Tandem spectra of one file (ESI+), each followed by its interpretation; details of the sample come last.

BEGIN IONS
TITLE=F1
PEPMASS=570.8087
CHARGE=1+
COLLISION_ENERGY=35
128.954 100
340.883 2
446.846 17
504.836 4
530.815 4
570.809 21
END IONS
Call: Likely inorganic or metal-containing ion. Elutes at 24.3 min.

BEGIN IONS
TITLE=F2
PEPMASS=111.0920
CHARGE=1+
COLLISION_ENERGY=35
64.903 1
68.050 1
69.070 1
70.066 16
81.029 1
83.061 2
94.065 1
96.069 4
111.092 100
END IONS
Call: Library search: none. No formula scored well. Mass differences fit C2H4 to 83.061. Fragments with one fitting formula: 83.061 C4H7N2+, 69.070 C5H9+. Elutes at 25.0 min.

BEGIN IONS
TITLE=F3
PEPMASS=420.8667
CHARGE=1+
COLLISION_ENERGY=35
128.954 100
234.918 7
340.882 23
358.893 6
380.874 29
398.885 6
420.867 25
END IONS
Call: Likely inorganic or metal-containing ion. Elutes at 24.9 min.

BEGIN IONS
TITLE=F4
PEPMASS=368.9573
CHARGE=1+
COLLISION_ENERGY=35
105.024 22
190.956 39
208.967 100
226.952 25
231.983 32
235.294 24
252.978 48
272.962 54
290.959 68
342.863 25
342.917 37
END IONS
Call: Likely inorganic or metal-containing ion. Elutes at 22.2 min.

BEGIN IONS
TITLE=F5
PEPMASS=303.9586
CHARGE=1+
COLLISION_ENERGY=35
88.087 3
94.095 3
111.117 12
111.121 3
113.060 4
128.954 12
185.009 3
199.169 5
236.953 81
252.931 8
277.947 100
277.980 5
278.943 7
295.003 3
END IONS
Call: Likely inorganic or metal-containing ion. Elutes at 24.1 min.

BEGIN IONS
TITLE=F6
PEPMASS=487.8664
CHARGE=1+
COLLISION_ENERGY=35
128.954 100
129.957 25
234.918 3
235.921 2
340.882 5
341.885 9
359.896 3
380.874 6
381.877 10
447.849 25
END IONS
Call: Likely inorganic or metal-containing ion. Elutes at 25.0 min.

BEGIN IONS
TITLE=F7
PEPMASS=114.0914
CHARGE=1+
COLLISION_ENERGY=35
58.066 1 C3H8N+
68.050 1 C4H6N+
69.071 4 C5H9+
70.066 1 C4H8N+
70.075 1
71.061 1
71.069 1
71.086 1 C5H11+
72.081 3 C4H10N+
73.088 1
74.048 1
79.055 5 C6H7+
85.077 1
86.061 1 C4H8NO+
86.072 1
86.097 1 C5H12N+
96.081 5 C6H10N+
97.065 2 C6H9O+
97.085 1
108.065 1
114.092 100 precursor
END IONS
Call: Tentatively Caprolactam, OC1=NCCCCC1 (C6H11NO, [M+H]+). Elutes at 24.8 min.
Possible structures for C6H11NO [M+H]+ (probability): Caprolactam, OC1=NCCCCC1 0.69 | other 0.31

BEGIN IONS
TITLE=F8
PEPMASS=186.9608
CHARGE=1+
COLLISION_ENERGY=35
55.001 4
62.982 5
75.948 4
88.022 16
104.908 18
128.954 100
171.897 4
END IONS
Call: Likely inorganic or metal-containing ion. The spectrum may be mixed. Elutes at 22.3 min.

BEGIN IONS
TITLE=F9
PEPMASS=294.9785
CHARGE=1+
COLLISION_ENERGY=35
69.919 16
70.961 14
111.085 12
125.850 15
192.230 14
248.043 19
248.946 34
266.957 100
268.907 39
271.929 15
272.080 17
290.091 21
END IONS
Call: Likely inorganic or metal-containing ion. Elutes at 22.0 min.

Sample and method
Instrument: Q Exactive
Sample: treatment: 13C7,15N-labelled homarine; method: HILIC positive mode DDA; time: 12 hours; setting: Puget Sound seawater, 8 m depth, summer; latitude and longitude as deposited: 48.15 N, 123.01 W; material: marine particulate matter on filter; dose: 90 nM
Dataset: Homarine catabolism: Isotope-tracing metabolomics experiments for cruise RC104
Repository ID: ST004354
